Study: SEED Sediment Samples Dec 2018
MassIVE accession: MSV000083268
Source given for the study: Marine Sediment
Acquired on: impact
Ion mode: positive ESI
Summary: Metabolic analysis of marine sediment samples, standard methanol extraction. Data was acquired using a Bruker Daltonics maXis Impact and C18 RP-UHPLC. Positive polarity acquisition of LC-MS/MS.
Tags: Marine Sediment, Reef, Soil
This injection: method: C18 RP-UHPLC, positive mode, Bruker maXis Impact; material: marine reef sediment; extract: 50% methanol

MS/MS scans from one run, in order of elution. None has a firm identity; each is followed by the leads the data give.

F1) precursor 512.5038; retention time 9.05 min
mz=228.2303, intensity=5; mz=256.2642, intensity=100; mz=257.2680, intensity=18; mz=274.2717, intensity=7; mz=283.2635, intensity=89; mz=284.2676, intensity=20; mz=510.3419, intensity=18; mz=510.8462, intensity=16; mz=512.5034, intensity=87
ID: Composition C32H66NO3+; not identified further. This scan alone may not settle the call. Estimated probability 0.96.

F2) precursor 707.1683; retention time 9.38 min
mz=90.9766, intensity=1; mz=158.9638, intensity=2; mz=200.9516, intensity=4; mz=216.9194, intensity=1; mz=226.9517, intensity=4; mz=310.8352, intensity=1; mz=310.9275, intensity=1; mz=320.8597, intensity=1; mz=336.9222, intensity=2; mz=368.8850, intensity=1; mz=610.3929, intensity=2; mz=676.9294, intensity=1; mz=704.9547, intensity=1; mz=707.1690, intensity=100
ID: Likely siloxane background ion. This scan alone may not settle the call. Estimated probability 0.93.

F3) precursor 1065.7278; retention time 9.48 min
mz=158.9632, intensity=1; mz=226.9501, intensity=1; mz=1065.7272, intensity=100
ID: Best ion formula, uncertain: C56H105O18+. This ion alone may not settle the call.

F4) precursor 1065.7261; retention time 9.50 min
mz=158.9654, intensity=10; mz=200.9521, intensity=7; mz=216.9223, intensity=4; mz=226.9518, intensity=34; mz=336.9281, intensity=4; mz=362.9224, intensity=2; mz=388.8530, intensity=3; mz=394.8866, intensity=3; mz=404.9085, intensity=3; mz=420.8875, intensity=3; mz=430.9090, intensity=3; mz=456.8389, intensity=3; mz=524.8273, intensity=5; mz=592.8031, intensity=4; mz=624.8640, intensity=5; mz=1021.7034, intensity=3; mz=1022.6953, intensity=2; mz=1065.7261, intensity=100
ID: Best ion formula, uncertain: C56H105O18+. This ion alone may not settle the call.

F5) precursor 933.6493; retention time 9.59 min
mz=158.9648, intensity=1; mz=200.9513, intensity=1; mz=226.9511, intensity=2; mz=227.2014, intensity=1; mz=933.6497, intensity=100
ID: Best ion formula, uncertain: C48H94NaO15+. This ion alone may not settle the call.

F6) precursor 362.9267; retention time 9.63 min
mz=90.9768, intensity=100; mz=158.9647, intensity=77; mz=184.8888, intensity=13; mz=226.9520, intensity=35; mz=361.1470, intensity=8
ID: Likely inorganic or metal-containing ion. Estimated probability 0.80.

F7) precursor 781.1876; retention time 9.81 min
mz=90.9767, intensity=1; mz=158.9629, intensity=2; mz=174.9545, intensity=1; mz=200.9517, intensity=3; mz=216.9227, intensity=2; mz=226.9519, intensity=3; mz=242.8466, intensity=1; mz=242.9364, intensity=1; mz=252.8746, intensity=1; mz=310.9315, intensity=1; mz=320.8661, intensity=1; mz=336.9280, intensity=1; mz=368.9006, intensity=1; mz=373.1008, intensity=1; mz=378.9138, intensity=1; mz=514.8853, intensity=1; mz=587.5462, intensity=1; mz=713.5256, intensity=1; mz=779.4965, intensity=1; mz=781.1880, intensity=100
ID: Likely siloxane background ion. This scan alone may not settle the call. Estimated probability 0.93.

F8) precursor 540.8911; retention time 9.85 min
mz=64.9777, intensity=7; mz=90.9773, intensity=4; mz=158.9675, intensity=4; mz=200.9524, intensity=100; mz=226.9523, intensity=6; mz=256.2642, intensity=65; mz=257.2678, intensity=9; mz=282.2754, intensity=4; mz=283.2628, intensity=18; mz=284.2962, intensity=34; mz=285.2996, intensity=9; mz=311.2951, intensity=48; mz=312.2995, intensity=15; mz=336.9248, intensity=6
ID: Likely inorganic or metal-containing ion. Estimated probability 0.80.

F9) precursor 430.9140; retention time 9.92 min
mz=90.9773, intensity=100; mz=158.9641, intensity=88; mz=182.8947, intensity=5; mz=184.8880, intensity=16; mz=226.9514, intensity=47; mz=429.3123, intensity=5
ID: Probably not a sample metabolite as such: salt cluster ion, C6H6O12Na7+. Estimated probability 0.84.

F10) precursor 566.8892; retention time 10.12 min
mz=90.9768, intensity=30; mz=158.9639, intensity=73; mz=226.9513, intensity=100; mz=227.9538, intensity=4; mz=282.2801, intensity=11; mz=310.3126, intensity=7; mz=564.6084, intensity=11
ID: Likely inorganic or metal-containing ion. Estimated probability 0.80.

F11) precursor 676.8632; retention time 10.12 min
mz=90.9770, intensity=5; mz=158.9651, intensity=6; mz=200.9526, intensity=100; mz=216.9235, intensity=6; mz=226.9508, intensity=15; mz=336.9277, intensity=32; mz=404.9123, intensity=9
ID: Likely inorganic or metal-containing ion. Estimated probability 0.80.

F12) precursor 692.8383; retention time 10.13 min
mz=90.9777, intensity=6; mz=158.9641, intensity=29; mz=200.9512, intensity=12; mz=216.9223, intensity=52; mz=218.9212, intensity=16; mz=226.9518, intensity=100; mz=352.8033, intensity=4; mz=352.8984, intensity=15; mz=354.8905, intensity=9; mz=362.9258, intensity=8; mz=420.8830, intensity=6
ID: Likely inorganic or metal-containing ion. Estimated probability 0.80.

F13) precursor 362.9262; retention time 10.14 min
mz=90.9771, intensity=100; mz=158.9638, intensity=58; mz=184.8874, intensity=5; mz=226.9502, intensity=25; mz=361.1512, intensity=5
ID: Likely inorganic or metal-containing ion. Estimated probability 0.80.

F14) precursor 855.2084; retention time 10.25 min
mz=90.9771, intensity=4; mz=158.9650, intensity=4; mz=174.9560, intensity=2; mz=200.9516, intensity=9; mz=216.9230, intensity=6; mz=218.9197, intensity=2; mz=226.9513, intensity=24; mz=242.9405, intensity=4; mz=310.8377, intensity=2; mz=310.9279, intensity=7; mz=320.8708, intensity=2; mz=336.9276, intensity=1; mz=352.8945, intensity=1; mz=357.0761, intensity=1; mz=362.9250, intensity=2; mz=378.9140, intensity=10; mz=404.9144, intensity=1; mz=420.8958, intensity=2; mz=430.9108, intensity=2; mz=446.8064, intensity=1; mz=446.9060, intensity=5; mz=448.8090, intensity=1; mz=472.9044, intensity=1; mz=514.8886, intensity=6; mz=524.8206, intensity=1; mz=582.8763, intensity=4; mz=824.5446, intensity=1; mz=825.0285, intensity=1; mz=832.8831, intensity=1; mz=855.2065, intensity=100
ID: Likely siloxane background ion. This scan alone may not settle the call. Estimated probability 0.93.

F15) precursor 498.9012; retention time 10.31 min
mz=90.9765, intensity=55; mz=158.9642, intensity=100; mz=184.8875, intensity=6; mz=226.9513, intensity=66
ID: Probably not a sample metabolite as such: salt cluster ion, C7H3O10F6Na6+. Estimated probability 0.96.
